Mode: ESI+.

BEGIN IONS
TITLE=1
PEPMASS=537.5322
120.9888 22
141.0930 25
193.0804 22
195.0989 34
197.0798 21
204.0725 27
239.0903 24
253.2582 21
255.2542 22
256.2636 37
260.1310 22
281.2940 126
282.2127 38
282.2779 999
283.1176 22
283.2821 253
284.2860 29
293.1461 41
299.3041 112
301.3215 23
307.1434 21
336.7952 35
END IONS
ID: [M+H]+ of C34H68N2O2; a weak lead is N-[2-(hexadecanoylamino)ethyl]hexadecanamide, CCCCCCCCCCCCCCCC(=O)NCCNC(=O)CCCCCCCCCCCCCCC or something close to it. Likely class: Fatty Acyls. A better scan would help confirm this. Confidence 0.59. Retention 10.1 min.
Candidates for C34H68N2O2 [M+H]+, with the chance of each: 59% N-[2-(hexadecanoylamino)ethyl]hexadecanamide, CCCCCCCCCCCCCCCC(=O)NCCNC(=O)CCCCCCCCCCCCCCC; 41% not listed
Peak formulas, by exact mass: 282.2779 C18H36NO+; 281.2940 C18H37N2+

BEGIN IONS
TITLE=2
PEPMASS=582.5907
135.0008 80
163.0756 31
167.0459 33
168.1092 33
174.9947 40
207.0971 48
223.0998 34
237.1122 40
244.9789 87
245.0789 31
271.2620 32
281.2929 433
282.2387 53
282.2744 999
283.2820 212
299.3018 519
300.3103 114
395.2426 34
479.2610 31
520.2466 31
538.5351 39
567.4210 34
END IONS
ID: Ion formula probably C36H76N3O2+. A better scan would help confirm this. Much of the strong signal is not assigned to this ion. Retention 10.2 min.

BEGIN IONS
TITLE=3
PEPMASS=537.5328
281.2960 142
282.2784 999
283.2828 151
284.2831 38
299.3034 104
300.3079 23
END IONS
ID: [M+H]+ of C34H68N2O2; a weak lead is N-[2-(hexadecanoylamino)ethyl]hexadecanamide, CCCCCCCCCCCCCCCC(=O)NCCNC(=O)CCCCCCCCCCCCCCC or something close to it. Likely class: Fatty Acyls. A better scan would help confirm this. Confidence 0.59. Retention 10.3 min.
Candidates for C34H68N2O2 [M+H]+, with the chance of each: 59% N-[2-(hexadecanoylamino)ethyl]hexadecanamide, CCCCCCCCCCCCCCCC(=O)NCCNC(=O)CCCCCCCCCCCCCCC; 41% not listed
Peak formulas, by exact mass: 282.2784 C18H36NO+; 281.2960 C18H37N2+

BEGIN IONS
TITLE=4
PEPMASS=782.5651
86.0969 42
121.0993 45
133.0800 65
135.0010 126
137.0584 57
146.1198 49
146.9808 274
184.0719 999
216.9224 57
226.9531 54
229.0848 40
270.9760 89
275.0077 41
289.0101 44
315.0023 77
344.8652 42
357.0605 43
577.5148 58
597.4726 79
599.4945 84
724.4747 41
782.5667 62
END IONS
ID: Ion formula probably C44H81NO8P+. Retention 10.4 min.

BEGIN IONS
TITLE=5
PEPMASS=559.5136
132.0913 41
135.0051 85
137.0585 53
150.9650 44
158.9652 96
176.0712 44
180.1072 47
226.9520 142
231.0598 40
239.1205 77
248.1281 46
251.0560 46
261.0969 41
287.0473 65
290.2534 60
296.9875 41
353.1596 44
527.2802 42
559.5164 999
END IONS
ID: Composition C34H68N2NaO2+; not identified further. Another ion of the same compound would help confirm this. Retention 10.7 min.

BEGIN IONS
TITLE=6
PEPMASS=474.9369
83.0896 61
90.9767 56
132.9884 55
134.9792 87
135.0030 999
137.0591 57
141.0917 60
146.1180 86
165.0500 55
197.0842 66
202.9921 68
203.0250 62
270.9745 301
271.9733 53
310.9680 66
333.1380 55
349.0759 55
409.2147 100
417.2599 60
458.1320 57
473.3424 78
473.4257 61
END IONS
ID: Low-mass fragments fit 146.1180 C7H16NO2+, 141.0917 C8H13O2+. Retention 12.0 min.

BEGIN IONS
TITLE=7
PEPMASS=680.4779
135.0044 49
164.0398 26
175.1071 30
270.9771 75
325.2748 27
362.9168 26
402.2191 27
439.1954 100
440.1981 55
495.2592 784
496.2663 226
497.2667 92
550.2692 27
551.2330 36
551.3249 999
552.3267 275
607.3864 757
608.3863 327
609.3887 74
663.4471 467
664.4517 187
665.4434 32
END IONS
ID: Ion formula probably C42H67NO4P+. A better scan would help confirm this. Retention 12.1 min.

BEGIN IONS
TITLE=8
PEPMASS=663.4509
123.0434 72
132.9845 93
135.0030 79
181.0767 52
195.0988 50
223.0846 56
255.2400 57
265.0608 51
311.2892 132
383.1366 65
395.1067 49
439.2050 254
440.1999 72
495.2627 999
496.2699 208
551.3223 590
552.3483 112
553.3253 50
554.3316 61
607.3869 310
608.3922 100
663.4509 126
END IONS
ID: Composition C42H64O4P+; not identified further. A better scan would help confirm this. Retention 12.1 min.

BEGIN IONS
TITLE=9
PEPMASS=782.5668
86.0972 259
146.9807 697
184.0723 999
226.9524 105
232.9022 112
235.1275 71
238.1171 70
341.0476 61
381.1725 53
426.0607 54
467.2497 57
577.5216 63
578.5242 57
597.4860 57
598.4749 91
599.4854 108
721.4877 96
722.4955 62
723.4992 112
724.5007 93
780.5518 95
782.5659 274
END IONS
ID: Likely the lipid PC 36:4 (C44H80NO8P, [M+H]+). Confidence 0.76. Retention 13.1 min.
Peak formulas, by exact mass: 782.5659 C44H81NO8P+ precursor; 723.4992 C41H72O8P+ (loss of C3H9N); 599.4854 C42H63O2+ (loss of C2H18NO6P); 184.0723 C9H12O4+•; 86.0972 C5H12N+

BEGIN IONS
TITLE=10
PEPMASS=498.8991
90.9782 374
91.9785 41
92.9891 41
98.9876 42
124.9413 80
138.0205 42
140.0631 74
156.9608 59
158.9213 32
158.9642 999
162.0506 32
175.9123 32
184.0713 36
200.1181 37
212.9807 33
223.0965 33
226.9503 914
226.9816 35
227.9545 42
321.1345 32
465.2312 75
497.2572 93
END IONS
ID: Likely salt cluster ion: C7H3O10F6Na6+. Confidence 0.96. Retention 13.2 min.

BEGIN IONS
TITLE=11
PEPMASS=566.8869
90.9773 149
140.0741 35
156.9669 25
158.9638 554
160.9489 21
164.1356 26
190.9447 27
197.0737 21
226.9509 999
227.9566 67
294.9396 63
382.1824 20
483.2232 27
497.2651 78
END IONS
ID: Reads as inorganic or metal-containing ion. Confidence 0.80. Retention 13.3 min.

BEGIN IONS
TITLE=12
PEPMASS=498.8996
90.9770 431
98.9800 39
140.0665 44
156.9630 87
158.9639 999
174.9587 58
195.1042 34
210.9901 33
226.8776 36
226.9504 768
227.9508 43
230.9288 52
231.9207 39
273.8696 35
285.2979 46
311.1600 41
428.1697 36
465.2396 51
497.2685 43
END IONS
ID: Likely salt cluster ion: C7H3O10F6Na6+. Confidence 0.96. Retention 13.3 min.

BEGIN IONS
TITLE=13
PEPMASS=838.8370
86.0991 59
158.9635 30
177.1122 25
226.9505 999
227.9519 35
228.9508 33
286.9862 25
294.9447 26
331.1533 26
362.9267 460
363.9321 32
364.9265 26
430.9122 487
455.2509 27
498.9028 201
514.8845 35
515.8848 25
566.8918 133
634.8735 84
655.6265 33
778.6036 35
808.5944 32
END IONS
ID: Likely salt cluster ion: C12H8O20F6Na11+. Confidence 0.89. Retention 13.3 min.

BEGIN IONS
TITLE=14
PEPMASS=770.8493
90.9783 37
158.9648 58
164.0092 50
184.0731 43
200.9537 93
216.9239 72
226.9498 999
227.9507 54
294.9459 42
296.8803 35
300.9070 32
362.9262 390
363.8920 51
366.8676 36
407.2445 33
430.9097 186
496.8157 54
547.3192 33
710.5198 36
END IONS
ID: Likely salt cluster ion: C11H7O18F6Na10+. A better scan would help confirm this. Confidence 0.88. Retention 13.3 min.

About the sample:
Source: Mus musculus
Acquired on: maXis 4G
Material: duodenum
Treatment: vehicle
Extract: methanol-water (7:3)
Dataset: Bile acids gavage experiment
Accession: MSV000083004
